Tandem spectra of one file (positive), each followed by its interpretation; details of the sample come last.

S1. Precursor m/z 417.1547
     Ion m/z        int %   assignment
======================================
     86.0959            9
     98.9354            4
    114.0918            5
    142.0867            5
    167.0696           51   C9H11O3+
    173.0592           10   C11H9O2+
    173.1279           19
    181.0494           12    C9H9O4+
    255.0647          100  C15H11O4+
    255.0868            2
Interpretation: Best ion formula, uncertain: C22H25O8+. The call may need more than this one scan. Eluted at 9.0 min.

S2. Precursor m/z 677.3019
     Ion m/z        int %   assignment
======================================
    109.0276            8    C6H5O2+
    127.0383           29    C6H7O3+
    149.0958          100   C10H13O+
    177.0530            8
    267.9458            6
    292.1614            6
Interpretation: Best ion formula, uncertain: C31H49O16+. Eluted at 9.2 min.

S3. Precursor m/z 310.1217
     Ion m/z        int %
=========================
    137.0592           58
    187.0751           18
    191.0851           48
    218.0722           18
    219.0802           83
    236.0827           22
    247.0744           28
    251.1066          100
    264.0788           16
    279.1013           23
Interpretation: Mass differences fit C2H6O to 264.0788. Small ions: 137.0592 C8H9O2+. Formula: undetermined. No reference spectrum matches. Eluted at 10.4 min.

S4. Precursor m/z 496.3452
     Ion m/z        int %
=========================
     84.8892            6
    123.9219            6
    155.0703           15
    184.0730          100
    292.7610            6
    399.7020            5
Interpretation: Small ions: 155.0703 C8H11O3+. Tentative formulas, best first: C28H50NO4S+ 0.41. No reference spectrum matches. Eluted at 15.7 min.

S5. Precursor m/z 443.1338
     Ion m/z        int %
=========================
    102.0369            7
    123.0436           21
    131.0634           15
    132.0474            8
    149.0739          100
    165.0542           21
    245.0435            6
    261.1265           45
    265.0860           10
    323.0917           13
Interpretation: Best ion formula, uncertain: C23H23O9+. This ion alone may not settle the call. Some main peaks are unassigned, so the spectrum may be mixed. Eluted at 8.9 min.

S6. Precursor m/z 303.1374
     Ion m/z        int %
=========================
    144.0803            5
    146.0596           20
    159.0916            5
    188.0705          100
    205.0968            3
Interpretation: Tentative formulas, best first: C13H23N2O4S+ 0.82. If right, neutral C13H22N2O4S, [M+H]+. If C13H23N2O4S+: fragment formulas: 188.0705 C11H10NO2+, 159.0916 C10H11N2+, 146.0596 C9H8NO+, 144.0803 C10H10N+. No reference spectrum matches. Eluted at 8.3 min.

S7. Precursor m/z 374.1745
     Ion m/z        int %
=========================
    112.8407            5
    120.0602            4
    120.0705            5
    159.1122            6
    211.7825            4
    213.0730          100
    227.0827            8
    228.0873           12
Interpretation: Small ions: 159.1122 C7H15N2O2+. Tentative formulas, best first: C16H28N3O5S+ 0.20. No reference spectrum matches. Eluted at 7.6 min.

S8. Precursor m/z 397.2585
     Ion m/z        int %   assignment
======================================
     95.0850           50     C7H11+
    109.0999           47     C8H13+
    141.0181          100    C6H5O4+
    170.0747           51
Interpretation: The ion is C22H37O6+. Eluted at 16.6 min.
Chance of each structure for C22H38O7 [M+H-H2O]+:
  0.30 Ascorbyl palmitate, CCCCCCCCCCCCCCCC(=O)OCC(O)C1OC(=O)C(O)=C1O
  0.70 something else

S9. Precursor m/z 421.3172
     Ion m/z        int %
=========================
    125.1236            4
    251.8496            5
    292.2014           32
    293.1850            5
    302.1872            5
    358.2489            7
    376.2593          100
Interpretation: Mass differences fit C2H7N to 376.2593. Tentative formulas, best first: C23H41N4O3+ 0.65. If right, neutral C23H40N4O3, [M+H]+. If C23H41N4O3+: fragment formulas: 376.2593 C21H34N3O3+, 293.1850 C16H25N2O3+, 292.2014 C16H26N3O2+. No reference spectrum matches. Eluted at 14.1 min.

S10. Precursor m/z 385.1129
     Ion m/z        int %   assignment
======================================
     85.0281            5    C4H5O2+
     99.0433            5    C5H7O2+
    137.0593          100    C8H9O2+
    159.0292            8    C6H7O5+
    159.0447            4
    167.0701            6   C9H11O3+
    173.0592            5   C11H9O2+
    194.1710            5
    201.0546           26   C12H9O3+
    254.0909            5
Interpretation: Best ion formula, uncertain: C17H21O10+. Eluted at 8.5 min.

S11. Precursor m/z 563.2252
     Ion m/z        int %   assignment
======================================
     82.8798           12
    234.0522           37 C12H10O5+•
    237.7850           14
    259.8612           12
    279.0497           13  C13H11O7+
    286.0468          100 C15H10O6+•
    528.6710           14
Interpretation: Best ion formula, uncertain: C27H40KO10+. This ion alone may not settle the call. Eluted at 12.0 min.

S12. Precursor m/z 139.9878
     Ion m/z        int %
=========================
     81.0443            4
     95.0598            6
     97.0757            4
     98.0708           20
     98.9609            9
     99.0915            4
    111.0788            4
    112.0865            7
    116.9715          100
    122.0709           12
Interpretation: Formula: undetermined. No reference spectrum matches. Eluted at 15.7 min.

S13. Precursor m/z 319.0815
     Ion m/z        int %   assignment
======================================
     85.1957            6
     89.3490            5
    132.5050            6
    153.0179          100    C7H5O4+
    165.8172            5
    173.4986           11
    173.5169           22
    193.4789            5
    205.0292            8
Interpretation: Best ion formula, uncertain: C16H15O7+. Eluted at 6.9 min.

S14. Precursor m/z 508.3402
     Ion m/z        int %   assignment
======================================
    117.4873            5
    128.9716            5
    137.5190            4
    156.4167            5
    173.5046           46
    173.5224           11
    184.0730          100 C5H15NO4P+
    192.8930            4
Interpretation: Likely the lipid LPC 17:1 (C25H50NO7P, [M+H]+). Eluted at 15.2 min.

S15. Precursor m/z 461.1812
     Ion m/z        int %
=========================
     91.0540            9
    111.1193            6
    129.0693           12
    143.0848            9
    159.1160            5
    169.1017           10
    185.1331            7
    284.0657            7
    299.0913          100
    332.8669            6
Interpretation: Small ions: 159.1160 C12H15+, 143.0848 C11H11+, 129.0693 C10H9+, 91.0540 C7H7+. Formula: undetermined. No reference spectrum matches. Eluted at 11.1 min.

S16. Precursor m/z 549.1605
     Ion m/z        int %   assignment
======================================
    121.0281           14    C7H5O2+
    135.0437          100    C8H7O2+
    180.0876            4
    327.6841            3
    465.7340            4
Interpretation: Best ion formula, uncertain: C26H29O13+. Eluted at 10.8 min.

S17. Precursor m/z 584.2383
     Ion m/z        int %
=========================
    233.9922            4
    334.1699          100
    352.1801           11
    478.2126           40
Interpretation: Best ion formula, uncertain: C26H44KNO9P+. This ion alone may not settle the call. Eluted at 15.6 min.

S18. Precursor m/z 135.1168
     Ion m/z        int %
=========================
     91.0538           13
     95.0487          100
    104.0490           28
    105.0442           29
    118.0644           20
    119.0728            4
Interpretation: Best ion formula, uncertain: C10H15+. Some main peaks are unassigned, so the spectrum may be mixed. Eluted at 11.9 min.

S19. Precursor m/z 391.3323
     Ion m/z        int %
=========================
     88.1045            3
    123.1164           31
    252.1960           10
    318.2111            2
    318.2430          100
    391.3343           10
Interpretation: Best ion formula, uncertain: C24H43N2O2+. Eluted at 13.9 min.

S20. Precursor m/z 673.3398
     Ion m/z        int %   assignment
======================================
    365.1029            4
    421.1297            4 C15H26NaO12+
    511.2872           51 C25H44NaO9+
    532.2549            3
    673.3396          100 C31H54NaO14+ (precursor)
Interpretation: Best ion formula, uncertain: C31H54NaO14+. Eluted at 13.3 min.

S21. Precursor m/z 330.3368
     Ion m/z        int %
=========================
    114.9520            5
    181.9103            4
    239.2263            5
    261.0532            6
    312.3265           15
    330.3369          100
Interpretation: The ion is C20H44NO2+. Eluted at 14.3 min.

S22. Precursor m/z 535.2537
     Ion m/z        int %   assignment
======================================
     95.0851           14     C7H11+
    109.1008           18     C8H13+
    135.1163           15    C10H15+
    145.1010           20    C11H13+
    187.1481           34    C14H19+
    191.1793           34    C14H23+
    201.1632           42    C15H21+
    203.1794           16    C15H23+
    287.0551          100
    299.1299           14
Interpretation: C28H39O10+; most likely C28H38O10 as [M+H]+. No structure assigned. Eluted at 10.4 min.

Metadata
MS platform: Orbitrap Fusion
Study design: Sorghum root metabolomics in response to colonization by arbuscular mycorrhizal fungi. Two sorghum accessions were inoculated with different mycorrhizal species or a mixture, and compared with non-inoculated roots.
This injection: method: HSS T3 reversed-phase LC, positive ESI, Orbitrap Fusion; run type: pooled QC
Data set: Sorghum Root Metabolomics
MassIVE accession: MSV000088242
